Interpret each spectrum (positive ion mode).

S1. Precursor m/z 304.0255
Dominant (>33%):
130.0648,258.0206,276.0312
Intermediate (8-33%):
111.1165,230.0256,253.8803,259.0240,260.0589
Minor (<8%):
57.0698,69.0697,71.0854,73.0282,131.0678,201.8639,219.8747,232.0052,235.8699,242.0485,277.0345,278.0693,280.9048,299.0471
Mass differences fit CO to 276.0312, CH2O2 to 258.0206, C2H2O3 to 230.0256. By mass alone: 130.0648 C9H8N+, 69.0697 C5H9+, 57.0698 C4H9+. Candidate ion formulas, none certain: C14H10NO5S+, score 0.12. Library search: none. RT 834 s.

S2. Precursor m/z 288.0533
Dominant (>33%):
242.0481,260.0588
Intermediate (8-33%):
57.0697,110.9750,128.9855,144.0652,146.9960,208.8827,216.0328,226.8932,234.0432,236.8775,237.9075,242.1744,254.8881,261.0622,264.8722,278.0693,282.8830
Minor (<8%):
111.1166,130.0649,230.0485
Mass differences fit CO to 260.0588, CH2O2 to 242.0481. By mass alone: 144.0652 C6H10NO3+, 130.0649 C9H8N+, 57.0697 C4H9+. No confident formula. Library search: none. RT 834 s.

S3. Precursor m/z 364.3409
Dominant (>33%):
57.0697 [C4H9+],74.0962,87.0438 [C4H7O2+],89.0594,151.0960 [C6H15O4+],156.1014,157.1048,233.1313,234.1345,346.1863
Intermediate (8-33%):
59.0490 [C3H7O+],70.0649,71.0853 [C5H11+],85.1009 [C6H13+],101.0593 [C5H9O2+],130.0646,133.0856,149.0739,235.1266,260.0590,268.1325,347.1793
Ion formula probably C20H46NO4+. This scan alone may not settle the call. Estimated probability 0.80. RT 835 s.

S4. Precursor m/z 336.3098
Dominant (>33%):
59.0490 [C3H7O+],87.0437 [C4H7O2+],89.0594,151.0960 [C6H15O4+]
Intermediate (8-33%):
57.0697 [C4H9+],71.0853 [C5H11+],85.1009 [C6H13+],133.0855
Minor (<8%):
57.0334,69.0696,73.0281,90.0628,97.1008,99.1165,101.0594 [C5H9O2+],107.0699 [C4H11O3+],111.1165,113.1320,117.0906 [C6H13O2+],130.0648,195.1227,319.2831
[M+NH4]+ of C18H38O4; a weak lead is Triethylene Glycol Monododecyl Ether, CCCCCCCCCCCCOCCOCCOCCO or something close to it. Likely class: Organooxygen compounds. Estimated probability 0.50. RT 835 s.
Structure candidates for C18H38O4 [M+NH4]+, most likely first: 0.50 Triethylene Glycol Monododecyl Ether, CCCCCCCCCCCCOCCOCCOCCO | 0.50 something else

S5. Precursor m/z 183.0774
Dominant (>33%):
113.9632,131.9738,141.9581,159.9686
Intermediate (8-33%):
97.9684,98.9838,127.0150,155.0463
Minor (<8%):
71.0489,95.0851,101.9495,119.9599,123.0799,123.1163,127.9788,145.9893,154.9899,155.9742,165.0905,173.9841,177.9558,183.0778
Ion formula probably C6H16O4P+. Some main peaks are unassigned, so the spectrum may be mixed. RT 835 s.

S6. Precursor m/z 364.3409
Dominant (>33%):
57.0697 [C4H9+],74.0962,87.0437 [C4H7O2+],89.0594,151.0960 [C6H15O4+],156.1014,157.1048,234.1346,346.1863
Intermediate (8-33%):
59.0490 [C3H7O+],71.0853 [C5H11+],85.1009 [C6H13+],101.0593 [C5H9O2+],130.0649,133.0854,149.0739,150.0775,233.1310,235.1262,260.0584,268.1325,345.1829
Ion formula probably C20H46NO4+. This scan alone may not settle the call. Estimated probability 0.80. RT 836 s.

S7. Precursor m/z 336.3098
Dominant (>33%):
59.0490 [C3H7O+],87.0437 [C4H7O2+],89.0594,151.0960 [C6H15O4+]
Intermediate (8-33%):
57.0697 [C4H9+],71.0853 [C5H11+],85.1009 [C6H13+],133.0855
Minor (<8%):
57.0333,58.0731,73.0282 [C3H5O2+],73.0646,90.0628,97.1010,99.1165 [C7H15+],101.0594 [C5H9O2+],107.0698 [C4H11O3+],111.1165,113.1321,117.0906 [C6H13O2+],130.0648,319.2818
[M+NH4]+ of C18H38O4; a weak lead is Triethylene Glycol Monododecyl Ether, CCCCCCCCCCCCOCCOCCOCCO or something close to it. Likely class: Organooxygen compounds. Estimated probability 0.50. RT 836 s.
Structure candidates for C18H38O4 [M+NH4]+, most likely first: 0.50 Triethylene Glycol Monododecyl Ether, CCCCCCCCCCCCOCCOCCOCCO | 0.50 something else

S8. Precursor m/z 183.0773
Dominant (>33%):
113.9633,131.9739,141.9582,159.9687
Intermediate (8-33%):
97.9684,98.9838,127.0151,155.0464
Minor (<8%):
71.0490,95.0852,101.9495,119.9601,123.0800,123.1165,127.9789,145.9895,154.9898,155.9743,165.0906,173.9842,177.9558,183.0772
Ion formula probably C6H16O4P+. Some main peaks are unassigned, so the spectrum may be mixed. RT 836 s.

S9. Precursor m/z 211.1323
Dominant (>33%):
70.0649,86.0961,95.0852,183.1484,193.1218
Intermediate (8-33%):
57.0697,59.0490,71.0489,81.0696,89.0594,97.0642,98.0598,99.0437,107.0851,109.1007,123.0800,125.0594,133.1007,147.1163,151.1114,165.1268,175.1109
Mass differences fit H2O to 193.1218, 2 H2O to 175.1109, CH2O2 to 165.1268, C2H4O2 to 151.1114. By mass alone: 165.1268 C11H17O+, 151.1114 C10H15O+, 147.1163 C11H15+, 133.1007 C10H13+, 125.0594 C7H9O2+, 123.0800 C8H11O+, 109.1007 C8H13+, 107.0851 C8H11+, 99.0437 C5H7O2+, 97.0642 C6H9O+, 95.0852 C7H11+, 89.0594 C4H9O2+, 86.0961 C5H12N+, 81.0696 C6H9+, 71.0489 C4H7O+, 59.0490 C3H7O+, 57.0697 C4H9+. No confident formula. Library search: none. RT 836 s.

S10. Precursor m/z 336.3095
Dominant (>33%):
59.0489 [C3H7O+],87.0437 [C4H7O2+],89.0594,151.0960 [C6H15O4+]
Intermediate (8-33%):
57.0697 [C4H9+],71.0853 [C5H11+],85.1009 [C6H13+],133.0854
Minor (<8%):
57.0333,73.0281,73.0646,83.0852,90.0628,99.1165 [C7H15+],101.0593 [C5H9O2+],107.0699 [C4H11O3+],113.1319,117.0907 [C6H13O2+],130.0644,291.2525,308.9000,319.2826 [C18H39O4+]
[M+NH4]+ of C18H38O4; a weak lead is Triethylene Glycol Monododecyl Ether, CCCCCCCCCCCCOCCOCCOCCO or something close to it. Likely class: Organooxygen compounds. Estimated probability 0.50. RT 837 s.
Structure candidates for C18H38O4 [M+NH4]+, most likely first: 0.50 Triethylene Glycol Monododecyl Ether, CCCCCCCCCCCCOCCOCCOCCO | 0.50 something else

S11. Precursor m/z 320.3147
Dominant (>33%):
57.0697 [C4H9+],71.0853 [C5H11+],89.0594,130.0647
Intermediate (8-33%):
59.0490 [C3H7O+],85.1009 [C6H13+],90.0628,101.0593 [C5H9O2+],107.0700 [C4H11O3+],133.0855,151.0961,153.0904,162.0909,171.1374 [C10H19O2+],257.0127,258.0195
Minor (<8%):
120.0806,125.0958 [C8H13O+],132.1014,219.8749,275.0229,276.0303
Ion formula probably C18H42NO3+. This spectrum alone may not be enough to confirm it. Estimated probability 0.64. RT 837 s.
Structure candidates for C18H38O3 [M+NH4]+, most likely first: 0.29 2-(2-tetradecoxyethoxy)ethanol, CCCCCCCCCCCCCCOCCOCCO | 0.71 something else

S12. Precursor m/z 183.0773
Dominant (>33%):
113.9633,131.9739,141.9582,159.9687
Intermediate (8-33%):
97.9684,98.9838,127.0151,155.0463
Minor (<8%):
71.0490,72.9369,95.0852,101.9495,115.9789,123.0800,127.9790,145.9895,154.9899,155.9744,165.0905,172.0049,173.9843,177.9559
Ion formula probably C6H16O4P+. Some main peaks are unassigned, so the spectrum may be mixed. RT 837 s.

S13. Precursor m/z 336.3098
Dominant (>33%):
59.0490 [C3H7O+],87.0437 [C4H7O2+],89.0594,151.0960 [C6H15O4+]
Intermediate (8-33%):
57.0697 [C4H9+],71.0853 [C5H11+],85.1008 [C6H13+],133.0855
Minor (<8%):
57.0334,73.0281 [C3H5O2+],73.0645,83.0853,90.0627,97.1008,99.1163,101.0593 [C5H9O2+],107.0698 [C4H11O3+],111.1167,117.0906 [C6H13O2+],130.0646,152.0996,319.2836
[M+NH4]+ of C18H38O4; a weak lead is Triethylene Glycol Monododecyl Ether, CCCCCCCCCCCCOCCOCCOCCO or something close to it. Likely class: Organooxygen compounds. Estimated probability 0.50. RT 837 s.
Structure candidates for C18H38O4 [M+NH4]+, most likely first: 0.50 Triethylene Glycol Monododecyl Ether, CCCCCCCCCCCCOCCOCCOCCO | 0.50 something else

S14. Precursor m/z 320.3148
Dominant (>33%):
57.0697 [C4H9+],89.0594,130.0647,257.0125
Intermediate (8-33%):
59.0490 [C3H7O+],71.0853 [C5H11+],85.1008 [C6H13+],90.0627,101.0593 [C5H9O2+],107.0698 [C4H11O3+],125.0956 [C8H13O+],133.0852,151.0961,153.0905,162.0907,171.1373 [C10H19O2+],258.0196,276.0306
Minor (<8%):
73.0283 [C3H5O2+],86.0962,120.0803,219.8749
Ion formula probably C18H42NO3+. This spectrum alone may not be enough to confirm it. Estimated probability 0.64. RT 837 s.
Structure candidates for C18H38O3 [M+NH4]+, most likely first: 0.29 2-(2-tetradecoxyethoxy)ethanol, CCCCCCCCCCCCCCOCCOCCO | 0.71 something else

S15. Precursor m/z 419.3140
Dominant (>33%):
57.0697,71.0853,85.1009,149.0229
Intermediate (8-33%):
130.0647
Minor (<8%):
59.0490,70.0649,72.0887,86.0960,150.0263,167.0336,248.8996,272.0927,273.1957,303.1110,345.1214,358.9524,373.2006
Candidate ion formulas, none certain: C26H43O4+, score 0.77. Top candidate: [M+H]+ of C26H42O4. Assuming C26H43O4+: fragments: 167.0336 C8H7O4+, 149.0229 C8H5O3+, 85.1009 C6H13+, 71.0853 C5H11+, 57.0697 C4H9+. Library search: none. RT 838 s.

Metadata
Source: Archangium primigenium
Acquired on: Orbitrap Fusion
Method: Orbitrap Fusion
Project: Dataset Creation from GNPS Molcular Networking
